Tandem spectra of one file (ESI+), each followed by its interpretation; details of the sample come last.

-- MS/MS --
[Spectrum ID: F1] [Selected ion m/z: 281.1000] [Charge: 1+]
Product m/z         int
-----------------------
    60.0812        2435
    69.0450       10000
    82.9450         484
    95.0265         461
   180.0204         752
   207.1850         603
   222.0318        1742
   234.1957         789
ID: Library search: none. No formula scored well. Low-mass fragments fit 69.0450 C3H5N2+, 60.0812 C3H10N+. Elutes at 2.8 min.

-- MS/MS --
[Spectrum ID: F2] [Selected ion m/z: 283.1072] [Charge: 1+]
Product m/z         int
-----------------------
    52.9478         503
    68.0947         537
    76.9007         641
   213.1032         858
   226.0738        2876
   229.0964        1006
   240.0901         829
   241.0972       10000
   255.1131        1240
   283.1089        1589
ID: Ion formula probably C16H15N2O3+. This ion alone may not settle the call. Estimated probability 0.61. Elutes at 3.6 min.
Peaks:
226.0738 = C13H10N2O2+•
229.0964 = C13H13N2O2+ (C3H2O lost)
241.0972 = C14H13N2O2+ (C2H2O lost)
255.1131 = C15H15N2O2+ (CO lost)
283.1089 = C16H15N2O3+ precursor

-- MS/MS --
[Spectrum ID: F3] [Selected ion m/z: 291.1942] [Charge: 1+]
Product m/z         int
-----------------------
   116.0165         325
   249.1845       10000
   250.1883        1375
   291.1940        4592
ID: Ion formula probably C18H27O3+. This scan alone may not settle the call. Estimated probability 0.83. Elutes at 6.1 min.
Peaks:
249.1845 = C16H25O2+ (C2H2O lost)
291.1940 = C18H27O3+ precursor

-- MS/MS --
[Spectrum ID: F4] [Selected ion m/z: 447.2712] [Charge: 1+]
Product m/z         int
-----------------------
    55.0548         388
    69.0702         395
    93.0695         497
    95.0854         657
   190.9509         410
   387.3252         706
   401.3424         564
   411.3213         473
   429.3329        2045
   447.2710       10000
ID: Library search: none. No formula scored well. Low-mass fragments fit 95.0854 C7H11+, 93.0695 C7H9+, 69.0702 C5H9+. Elutes at 7.1 min.

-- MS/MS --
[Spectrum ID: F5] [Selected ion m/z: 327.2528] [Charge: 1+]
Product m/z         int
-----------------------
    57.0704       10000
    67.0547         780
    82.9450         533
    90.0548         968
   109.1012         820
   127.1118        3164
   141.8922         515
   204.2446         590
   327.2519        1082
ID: Ion formula probably C19H35O4+. Elutes at 7.6 min.
Peaks:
57.0704 = C4H9+
67.0547 = C5H7+
109.1012 = C8H13+
127.1118 = C8H15O+
327.2519 = C19H35O4+ precursor

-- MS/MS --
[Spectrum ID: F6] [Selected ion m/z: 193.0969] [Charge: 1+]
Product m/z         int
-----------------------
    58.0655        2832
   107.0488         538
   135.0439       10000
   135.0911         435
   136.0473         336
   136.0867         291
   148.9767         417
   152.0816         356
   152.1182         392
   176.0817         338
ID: Ion C10H13N2O2+, likely [M+H]+ of C10H12N2O2; structure open. Estimated probability 0.76. Elutes at 11.8 min.
Peaks:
58.0655 = C3H8N+ (C7H5NO2 lost)
107.0488 = C7H7O+ (C3H6N2O lost)
135.0439 = C8H7O2+ (C2H6N2 lost)
135.0911 = C8H11N2+ (C2H2O2 lost)

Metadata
Sample origin: Homo sapiens
MS platform: Q Exactive
Method: C18 positive mode Q Exactive
Extract: methanol-water (4:1)
Clinical group: sleep deprivation
Material: blood plasma
Sampling clock time: 11:15
Time: Visit1
Data set: ONR Primary - Human-Plasma
Accession: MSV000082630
